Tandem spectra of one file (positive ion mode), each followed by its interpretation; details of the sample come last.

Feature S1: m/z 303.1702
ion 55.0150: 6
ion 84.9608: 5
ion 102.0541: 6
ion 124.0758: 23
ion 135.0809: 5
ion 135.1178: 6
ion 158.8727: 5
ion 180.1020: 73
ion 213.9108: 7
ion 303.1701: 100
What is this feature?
Ion C17H23N2O3+, likely [M+H]+ of C17H22N2O3; structure open. Confidence 0.82. RT = 288 s.
Fragment ions: 303.1701: C17H23N2O3+ precursor; 180.1020: C10H14NO2+ (C7H9NO lost); 135.1178: C10H15+ (C7H8N2O3 lost); 135.0809: C9H11O+ (C8H12N2O2 lost); 124.0758: C7H10NO+ (C10H13NO2 lost)
Candidates for C17H22N2O3 [M+H]+, with the chance of each: CCCn1c(C)cc(=O)c(O)c1CNc1ccc(OC)cc1 (0.17); CCOc1ccc(CC(=O)NC2CC(=O)N(C3CC3)C2)cc1 (0.05); C=CCN(CC=C)C(=O)N(C)CC1COc2ccccc2O1 (0.04); something else (0.74)

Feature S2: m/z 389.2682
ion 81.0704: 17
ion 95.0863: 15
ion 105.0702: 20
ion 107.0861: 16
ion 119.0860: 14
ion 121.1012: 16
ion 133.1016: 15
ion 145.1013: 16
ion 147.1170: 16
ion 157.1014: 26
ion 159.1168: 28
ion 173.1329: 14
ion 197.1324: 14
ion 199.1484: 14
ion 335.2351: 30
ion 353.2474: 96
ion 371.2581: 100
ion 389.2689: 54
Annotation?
[M+H-2H2O]+ of C24H40O6; probably CC(CCC(=O)O)C1CCC2C3C(O)C(O)C4CC(O)CCC4(C)C3CC(O)C12C or a near isomer. Likely class: Steroids and steroid derivatives. Confidence 0.82. RT = 284 s.
Fragment ions: 389.2689: C24H37O4+ precursor; 371.2581: C24H35O3+ (H2O lost); 353.2474: C24H33O2+ (2 H2O lost); 199.1484: C15H19+ (C9H18O4 lost); 197.1324: C15H17+ (C9H20O4 lost); 173.1329: C13H17+; 159.1168: C12H15+; 157.1014: C12H13+; 147.1170: C11H15+; 145.1013: C11H13+; 133.1016: C10H13+; 121.1012: C9H13+; 119.0860: C9H11+; 107.0861: C8H11+; 105.0702: C8H9+; 95.0863: C7H11+; 81.0704: C6H9+
Candidates, with the chance of each: 3beta,7alpha,12alpha-Trihydroxychol-5-en-24-oic Acid, CC(CCC(=O)O)C1CCC2C3C(O)C=C4CC(O)CCC4(C)C3CC(O)C12C as [M+H-H2O]+ (0.11); CC(CCC(=O)O)C1CCC2C3C(O)C(O)C4CC(O)CCC4(C)C3CC(O)C12C as [M+H-2H2O]+ (0.05); CC(CCC(=O)O)C1CCC2C3C(=O)C(O)C4CC(O)CCC4(C)C3CCC12C as [M+H-H2O]+ (0.04); something else (0.80)

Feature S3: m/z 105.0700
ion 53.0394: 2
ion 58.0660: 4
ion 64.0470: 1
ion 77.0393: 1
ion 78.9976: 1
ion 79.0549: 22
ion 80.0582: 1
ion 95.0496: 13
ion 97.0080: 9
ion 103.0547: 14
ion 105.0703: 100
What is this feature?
Ion formula C8H9+; adduct and structure open. RT = 283 s

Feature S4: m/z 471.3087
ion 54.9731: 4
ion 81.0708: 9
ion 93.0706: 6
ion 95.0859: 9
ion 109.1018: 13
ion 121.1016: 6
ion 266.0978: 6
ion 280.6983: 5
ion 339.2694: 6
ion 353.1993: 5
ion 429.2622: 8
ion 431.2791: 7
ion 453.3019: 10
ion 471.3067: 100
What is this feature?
Ion C27H44NaO5+, likely [M+Na]+ of C27H44O5; structure open. Likely class: Steroids and steroid derivatives. A better scan would help confirm this. Confidence 0.83. RT = 298 s.
Fragment ions: 471.3067: C27H44NaO5+ precursor; 429.2622: C24H38NaO5+ (C3H6 lost); 339.2694: C24H35O+ (C3H9NaO4 lost); 121.1016: C9H13+; 109.1018: C8H13+; 95.0859: C7H11+; 93.0706: C7H9+; 81.0708: C6H9+

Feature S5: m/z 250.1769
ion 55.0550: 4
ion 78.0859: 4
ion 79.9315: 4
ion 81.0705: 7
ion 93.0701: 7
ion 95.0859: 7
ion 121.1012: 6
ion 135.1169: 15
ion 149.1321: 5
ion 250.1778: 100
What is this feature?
Tentative composition C13H25NNaO2+. Another ion of the same compound would help confirm this. Confidence 0.74. RT = 281 s.
Fragment ions: 250.1778: C13H25NNaO2+ precursor; 149.1321: C11H17+ (C2H8NNaO2 lost); 135.1169: C10H15+ (C3H10NNaO2 lost); 121.1012: C9H13+ (C4H12NNaO2 lost); 95.0859: C7H11+ (C6H14NNaO2 lost); 93.0701: C7H9+ (C6H16NNaO2 lost); 81.0705: C6H9+ (C7H16NNaO2 lost); 55.0550: C4H7+ (C9H18NNaO2 lost)

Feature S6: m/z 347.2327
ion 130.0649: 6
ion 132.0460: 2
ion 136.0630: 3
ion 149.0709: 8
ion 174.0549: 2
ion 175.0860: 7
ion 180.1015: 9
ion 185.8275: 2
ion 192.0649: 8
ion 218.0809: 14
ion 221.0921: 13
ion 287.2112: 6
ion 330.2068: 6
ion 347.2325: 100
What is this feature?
Ion C20H31N2O3+, likely [M+H]+ of C20H30N2O3; structure open. Confidence 0.87. RT = 300 s.
Fragment ions: 347.2325: C20H31N2O3+ precursor; 330.2068: C20H28NO3+ (NH3 lost); 287.2112: C18H27N2O+ (C2H4O2 lost); 221.0921: C11H13N2O3+ (C9H18 lost); 218.0809: C12H12NO3+ (C8H19N lost); 192.0649: C10H10NO3+ (C10H21N lost); 180.1015: C10H14NO2+ (C10H17NO lost); 175.0860: C10H11N2O+ (C10H20O2 lost); 174.0549: C10H8NO2+ (C10H23NO lost); 149.0709: C8H9N2O+ (C12H22O2 lost); 136.0630: C7H8N2O+•; 130.0649: C9H8N+

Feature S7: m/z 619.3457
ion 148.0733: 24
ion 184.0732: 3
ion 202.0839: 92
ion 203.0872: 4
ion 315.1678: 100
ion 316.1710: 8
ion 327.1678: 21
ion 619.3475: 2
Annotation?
[M+Na]+ of C33H48N4O6, probably Stercobilinogen, CCC1C(=O)NC(Cc2[nH]c(Cc3[nH]c(CC4NC(=O)C(C)C4CC)c(C)c3CCC(=O)O)c(CCC(=O)O)c2C)C1C. Confidence 0.77. RT = 308 s.
Fragment ions: 619.3475: C33H48N4NaO6+ precursor; 202.0839: C10H13NNaO2+; 148.0733: C7H11NNaO+
Candidates for C33H48N4O6 [M+Na]+, with the chance of each: Stercobilinogen, CCC1C(=O)NC(Cc2[nH]c(Cc3[nH]c(CC4NC(=O)C(C)C4CC)c(C)c3CCC(=O)O)c(CCC(=O)O)c2C)C1C (0.77); something else (0.23)

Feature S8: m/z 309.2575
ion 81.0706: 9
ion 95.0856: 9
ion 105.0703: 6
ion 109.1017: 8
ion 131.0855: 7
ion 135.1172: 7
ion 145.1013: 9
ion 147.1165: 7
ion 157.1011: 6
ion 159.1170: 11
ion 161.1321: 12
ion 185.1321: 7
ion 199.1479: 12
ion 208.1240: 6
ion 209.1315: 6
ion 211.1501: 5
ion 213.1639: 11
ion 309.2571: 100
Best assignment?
Tentative composition C23H33+. The call may need more than this one scan. Confidence 0.66. RT = 274 s.
Fragment ions: 309.2571: C23H33+ precursor; 213.1639: C16H21+ (C7H12 lost); 199.1479: C15H19+ (C8H14 lost); 185.1321: C14H17+ (C9H16 lost); 161.1321: C12H17+ (C11H16 lost); 159.1170: C12H15+ (C11H18 lost); 157.1011: C12H13+ (C11H20 lost); 147.1165: C11H15+ (C12H18 lost); 145.1013: C11H13+ (C12H20 lost); 135.1172: C10H15+ (C13H18 lost); 131.0855: C10H11+ (C13H22 lost); 109.1017: C8H13+; 105.0703: C8H9+; 95.0856: C7H11+; 81.0706: C6H9+

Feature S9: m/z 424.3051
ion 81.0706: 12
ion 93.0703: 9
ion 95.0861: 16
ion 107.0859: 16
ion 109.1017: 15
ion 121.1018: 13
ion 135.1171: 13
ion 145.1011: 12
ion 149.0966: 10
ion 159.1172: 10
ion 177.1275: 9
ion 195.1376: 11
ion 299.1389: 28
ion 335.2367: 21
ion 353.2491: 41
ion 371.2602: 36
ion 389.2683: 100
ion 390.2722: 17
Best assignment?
[M+NH4]+ of C24H38O5; a weak lead is CC(CCC(=O)O)C1CCC2C3C(=O)C(O)C4CC(O)CCC4(C)C3CCC12C or something close to it. Confidence 0.57. RT = 295 s.
Fragment ions: 389.2683: C24H37O4+ (H2O + NH3 lost); 353.2491: C24H33O2+ (H9NO3 lost); 335.2367: C24H31O+ (H11NO4 lost); 195.1376: C12H19O2+; 177.1275: C12H17O+; 159.1172: C12H15+; 149.0966: C10H13O+; 145.1011: C11H13+; 135.1171: C10H15+; 121.1018: C9H13+; 109.1017: C8H13+; 107.0859: C8H11+; 95.0861: C7H11+; 93.0703: C7H9+; 81.0706: C6H9+

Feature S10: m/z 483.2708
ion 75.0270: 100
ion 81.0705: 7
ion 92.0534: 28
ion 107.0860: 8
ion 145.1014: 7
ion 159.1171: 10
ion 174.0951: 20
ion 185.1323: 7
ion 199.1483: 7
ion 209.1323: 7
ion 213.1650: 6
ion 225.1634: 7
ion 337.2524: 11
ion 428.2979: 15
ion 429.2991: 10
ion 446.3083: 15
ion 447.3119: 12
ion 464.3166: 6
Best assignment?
Low-mass fragments fit 159.1171 C12H15+, 145.1014 C11H13+, 107.0860 C8H11+, 81.0705 C6H9+. No confident formula. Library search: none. RT = 276 s

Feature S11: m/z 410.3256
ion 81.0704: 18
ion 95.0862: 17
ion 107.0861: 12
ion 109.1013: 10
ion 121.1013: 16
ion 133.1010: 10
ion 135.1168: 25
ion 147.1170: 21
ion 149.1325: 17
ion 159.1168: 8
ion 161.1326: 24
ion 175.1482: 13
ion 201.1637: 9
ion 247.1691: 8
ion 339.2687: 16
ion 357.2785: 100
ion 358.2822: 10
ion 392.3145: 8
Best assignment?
[M+NH4]+ of C24H40O4; probably Deoxycholic acid, CC(CCC(=O)O)C1CCC2C3CCC4CC(O)CCC4(C)C3CC(O)C12C or a near isomer. Confidence 0.83. RT = 307 s.
Fragment ions: 357.2785: C24H37O2+ (2 H2O + NH3 lost); 339.2687: C24H35O+ (H9NO3 lost); 201.1637: C15H21+; 175.1482: C13H19+; 161.1326: C12H17+; 159.1168: C12H15+; 149.1325: C11H17+; 147.1170: C11H15+; 135.1168: C10H15+; 133.1010: C10H13+; 121.1013: C9H13+; 109.1013: C8H13+; 107.0861: C8H11+; 95.0862: C7H11+; 81.0704: C6H9+
Candidates for C24H40O4 [M+NH4]+, with the chance of each: Deoxycholic acid, CC(CCC(=O)O)C1CCC2C3CCC4CC(O)CCC4(C)C3CC(O)C12C (0.26); Hyodeoxycholic acid, CC(CCC(=O)O)C1CCC2C3CC(O)C4CC(O)CCC4(C)C3CCC12C (0.08); ChenoDeoxyCholic acid, CC(CCC(=O)O)C1CCC2C3C(O)CC4CC(O)CCC4(C)C3CCC12C (0.08); CC(CCC(=O)O)C1CCC2C3CCC4CC(O)CCC4(C)C3C(O)CC12C (0.04); 11beta,12beta-Dihydroxy-5beta-cholan-24-oic Acid, CC(CCC(=O)O)C1CCC2C3CCC4CCCCC4(C)C3C(O)C(O)C12C (0.04); something else (0.50)

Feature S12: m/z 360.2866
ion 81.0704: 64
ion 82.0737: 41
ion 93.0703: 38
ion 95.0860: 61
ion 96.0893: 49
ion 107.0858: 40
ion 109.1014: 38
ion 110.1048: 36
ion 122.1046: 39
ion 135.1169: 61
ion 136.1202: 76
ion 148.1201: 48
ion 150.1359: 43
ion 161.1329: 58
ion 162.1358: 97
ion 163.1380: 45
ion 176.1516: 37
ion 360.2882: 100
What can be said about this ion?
Low-mass fragments fit 135.1169 C10H15+, 109.1014 C8H13+, 107.0858 C8H11+, 95.0860 C7H11+, 93.0703 C7H9+, 81.0704 C6H9+. No confident formula. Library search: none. RT = 307 s

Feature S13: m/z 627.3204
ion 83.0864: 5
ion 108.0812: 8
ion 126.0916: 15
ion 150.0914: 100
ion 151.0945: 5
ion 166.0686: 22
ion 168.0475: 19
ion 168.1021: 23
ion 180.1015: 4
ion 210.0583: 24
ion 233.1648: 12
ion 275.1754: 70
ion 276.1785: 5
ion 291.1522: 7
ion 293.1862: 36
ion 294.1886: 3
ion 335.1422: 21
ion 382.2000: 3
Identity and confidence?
Tentative composition C33H47N4O6S+. Confidence 0.81. RT = 278 s.
Fragment ions: 293.1862: C16H25N2O3+; 291.1522: C16H23N2OS+; 275.1754: C16H23N2O2+; 233.1648: C14H21N2O+; 210.0583: C10H12NO2S+; 168.1021: C9H14NO2+; 168.0475: C8H10NOS+; 166.0686: C9H12NS+; 150.0914: C9H12NO+; 126.0916: C7H12NO+; 108.0812: C7H10N+; 83.0864: C6H11+

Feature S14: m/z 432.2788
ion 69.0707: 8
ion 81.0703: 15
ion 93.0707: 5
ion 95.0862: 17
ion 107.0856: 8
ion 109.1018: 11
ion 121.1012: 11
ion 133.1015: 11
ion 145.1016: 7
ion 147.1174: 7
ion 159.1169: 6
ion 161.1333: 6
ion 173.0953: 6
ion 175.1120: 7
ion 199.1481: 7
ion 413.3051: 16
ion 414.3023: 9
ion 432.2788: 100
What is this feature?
Tentative composition C24H40NaO5+. The selected precursor is its M+1 isotope peak. Confidence 0.75. RT = 296 s

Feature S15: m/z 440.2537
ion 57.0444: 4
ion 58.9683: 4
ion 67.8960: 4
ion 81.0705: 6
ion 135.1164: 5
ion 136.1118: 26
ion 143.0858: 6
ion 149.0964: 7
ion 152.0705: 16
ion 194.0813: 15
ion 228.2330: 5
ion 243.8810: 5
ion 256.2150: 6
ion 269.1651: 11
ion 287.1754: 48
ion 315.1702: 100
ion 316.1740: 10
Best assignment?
Candidate ion formulas, none certain: C25H34N3O4+ (score 0.86, explains 80%). Top candidate: [M+H]+ of C25H33N3O4. Assuming C25H34N3O4+: fragment formulas: 315.1702 C18H23N2O3+, 287.1754 C17H23N2O2+, 269.1651 C17H21N2O+, 194.0813 C10H12NO3+, 152.0705 C8H10NO2+, 149.0964 C10H13O+, 143.0858 C11H11+, 136.1118 C9H14N+, 135.1164 C10H15+, 81.0705 C6H9+, 57.0444 C2H5N2+. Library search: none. RT = 304 s

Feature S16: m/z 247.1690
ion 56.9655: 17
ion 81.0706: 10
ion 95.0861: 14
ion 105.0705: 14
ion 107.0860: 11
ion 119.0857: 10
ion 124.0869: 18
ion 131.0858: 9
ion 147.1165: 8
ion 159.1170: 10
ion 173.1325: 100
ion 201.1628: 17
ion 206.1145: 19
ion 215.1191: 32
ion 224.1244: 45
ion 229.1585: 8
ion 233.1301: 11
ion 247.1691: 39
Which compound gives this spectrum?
Ion formula C16H23O2+; adduct and structure open. RT = 274 s

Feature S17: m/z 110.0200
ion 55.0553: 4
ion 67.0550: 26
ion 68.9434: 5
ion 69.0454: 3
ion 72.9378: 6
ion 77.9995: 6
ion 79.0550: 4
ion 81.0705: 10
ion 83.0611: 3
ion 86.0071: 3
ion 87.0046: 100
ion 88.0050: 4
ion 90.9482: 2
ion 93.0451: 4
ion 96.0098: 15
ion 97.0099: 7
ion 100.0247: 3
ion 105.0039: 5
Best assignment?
Likely magnesium adduct ion: MgC2H4N3O+. A better scan would help confirm this. Confidence 0.90. RT = 297 s

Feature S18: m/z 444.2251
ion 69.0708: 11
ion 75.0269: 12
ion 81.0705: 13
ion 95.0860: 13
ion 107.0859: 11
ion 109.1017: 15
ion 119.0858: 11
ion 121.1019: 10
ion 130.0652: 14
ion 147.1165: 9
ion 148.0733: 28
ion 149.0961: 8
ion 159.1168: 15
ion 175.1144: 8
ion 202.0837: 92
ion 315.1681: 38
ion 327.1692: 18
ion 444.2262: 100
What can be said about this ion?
Tentative composition C25H31N3NaO3+. A better scan would help confirm this. Confidence 0.86. RT = 293 s.
Fragment ions: 444.2262: C25H31N3NaO3+ precursor; 327.1692: C17H24N2NaO3+ (C8H7N lost); 315.1681: C16H24N2NaO3+ (C9H7N lost); 202.0837: C10H13NNaO2+; 159.1168: C12H15+; 149.0961: C10H13O+; 148.0733: C7H11NNaO+; 147.1165: C11H15+; 130.0652: C9H8N+; 121.1019: C9H13+; 119.0858: C9H11+; 109.1017: C8H13+; 107.0859: C8H11+; 95.0860: C7H11+; 81.0705: C6H9+; 69.0708: C5H9+

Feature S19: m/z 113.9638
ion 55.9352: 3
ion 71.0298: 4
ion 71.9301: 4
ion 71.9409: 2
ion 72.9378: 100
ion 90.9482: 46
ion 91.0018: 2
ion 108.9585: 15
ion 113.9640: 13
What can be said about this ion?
Likely iron adduct ion: FeC2H4NO+. Confidence 0.97. RT = 299 s

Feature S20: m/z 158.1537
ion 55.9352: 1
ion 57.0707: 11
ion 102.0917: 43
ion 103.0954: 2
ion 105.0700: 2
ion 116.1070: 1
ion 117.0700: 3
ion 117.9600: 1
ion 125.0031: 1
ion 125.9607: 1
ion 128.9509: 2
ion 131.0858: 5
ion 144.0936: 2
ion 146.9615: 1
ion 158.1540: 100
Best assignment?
Ion C9H20NO+, likely [M+H]+ of C9H19NO; structure open. A better scan would help confirm this. Confidence 0.79. RT = 277 s.
Fragment ions: 158.1540: C9H20NO+ precursor; 102.0917: C5H12NO+ (C4H8 lost); 57.0707: C4H9+ (C5H11NO lost)

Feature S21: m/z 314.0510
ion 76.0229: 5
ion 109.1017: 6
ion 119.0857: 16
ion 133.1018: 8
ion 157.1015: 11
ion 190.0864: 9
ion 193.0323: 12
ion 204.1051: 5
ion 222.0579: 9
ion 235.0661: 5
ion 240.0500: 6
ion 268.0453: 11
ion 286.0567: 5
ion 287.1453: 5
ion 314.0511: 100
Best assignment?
Tentative composition C13H16NO4S2+. A better scan would help confirm this. Confidence 0.69. RT = 302 s.
Fragment ions: 314.0511: C13H16NO4S2+ precursor; 286.0567: C12H16NO3S2+ (CO lost); 235.0661: C12H13NO2S+•; 222.0579: C11H12NO2S+ (C2H4O2S lost); 193.0323: C10H9O2S+ (C3H7NO2S lost); 190.0864: C11H12NO2+ (C2H4O2S2 lost); 157.1015: C12H13+ (CH3NO4S2 lost); 133.1018: C10H13+ (C3H3NO4S2 lost); 119.0857: C9H11+ (C4H5NO4S2 lost); 109.1017: C8H13+
Candidates for C13H15NO4S2 [M+H]+, with the chance of each: Rentiapril, O=C(O)C1CSC(c2ccccc2O)N1C(=O)CCS (0.18); something else (0.82)

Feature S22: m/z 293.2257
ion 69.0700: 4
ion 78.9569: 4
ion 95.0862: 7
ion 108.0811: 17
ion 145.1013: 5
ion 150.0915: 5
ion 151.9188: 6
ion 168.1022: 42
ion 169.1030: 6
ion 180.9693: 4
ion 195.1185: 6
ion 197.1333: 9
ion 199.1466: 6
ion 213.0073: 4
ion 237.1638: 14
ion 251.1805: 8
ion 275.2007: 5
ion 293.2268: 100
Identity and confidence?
Tentative composition C22H29+. Another ion of the same compound would help confirm this. RT = 276 s

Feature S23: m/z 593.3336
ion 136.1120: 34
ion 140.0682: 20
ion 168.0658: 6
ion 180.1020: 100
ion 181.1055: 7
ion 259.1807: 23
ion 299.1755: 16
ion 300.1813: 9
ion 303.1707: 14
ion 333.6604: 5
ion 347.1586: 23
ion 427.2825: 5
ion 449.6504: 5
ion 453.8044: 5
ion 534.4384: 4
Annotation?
Tentatively Urobilinogen, CCC1=C(C)C(Cc2[nH]c(Cc3[nH]c(CC4NC(=O)C(C)=C4CC)c(C)c3CCC(=O)O)c(CCC(=O)O)c2C)NC1=O (C33H44N4O6, [M+H]+). Confidence 0.60. RT = 302 s.
Fragment ions: 427.2825: C22H39N2O6+ (C11H6N2 lost); 303.1707: C17H23N2O3+; 300.1813: C15H26NO5+; 299.1755: C18H23N2O2+; 259.1807: C16H23N2O+; 180.1020: C10H14NO2+; 168.0658: C8H10NO3+; 136.1120: C9H14N+
Candidates for C33H44N4O6 [M+H]+, with the chance of each: Urobilinogen, CCC1=C(C)C(Cc2[nH]c(Cc3[nH]c(CC4NC(=O)C(C)=C4CC)c(C)c3CCC(=O)O)c(CCC(=O)O)c2C)NC1=O (0.60); CCC1=C(C)C(Cc2[nH]c(Cc3[nH]c(CC4NC(=O)C(CC)=C4C)c(C)c3CCC(=O)O)c(CCC(=O)O)c2C)NC1=O (0.08); something else (0.32)

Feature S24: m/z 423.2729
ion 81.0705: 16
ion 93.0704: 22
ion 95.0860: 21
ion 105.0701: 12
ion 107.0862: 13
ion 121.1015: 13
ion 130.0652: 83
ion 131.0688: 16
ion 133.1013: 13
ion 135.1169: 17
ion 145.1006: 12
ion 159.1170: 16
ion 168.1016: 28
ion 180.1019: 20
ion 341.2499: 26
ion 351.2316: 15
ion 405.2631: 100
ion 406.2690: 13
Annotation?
Ion C24H39O6+, likely [M+H]+ of C24H38O6; structure open. A better scan would help confirm this. Confidence 0.86. RT = 292 s.
Fragment ions: 405.2631: C24H37O5+ (H2O lost); 351.2316: C24H31O2+ (H8O4 lost); 159.1170: C12H15+; 145.1006: C11H13+; 135.1169: C10H15+; 133.1013: C10H13+; 121.1015: C9H13+; 107.0862: C8H11+; 105.0701: C8H9+; 95.0860: C7H11+; 93.0704: C7H9+; 81.0705: C6H9+

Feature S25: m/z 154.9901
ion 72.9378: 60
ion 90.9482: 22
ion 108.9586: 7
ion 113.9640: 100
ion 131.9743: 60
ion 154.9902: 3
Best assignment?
Reads as inorganic or metal-containing ion. Confidence 0.80. RT = 290 s

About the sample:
Species: Rattus norvegicus
MS platform: Q Exactive
Study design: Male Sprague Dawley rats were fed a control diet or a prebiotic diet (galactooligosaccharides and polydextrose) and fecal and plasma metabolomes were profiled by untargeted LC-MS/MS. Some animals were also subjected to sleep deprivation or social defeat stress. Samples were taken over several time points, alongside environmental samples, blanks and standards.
This injection: strain: Sprague Dawley; material: feces; extract: methanol-water methanol-water (1:1); treatment: control diet; method: C18 reverse phase, positive mode, Q Exactive; latitude and longitude as deposited: 42.06 N, 87.67 W; sleep: ad libitum; time: time point 4
Study: ONR Primary - Stool and Plasma
Repository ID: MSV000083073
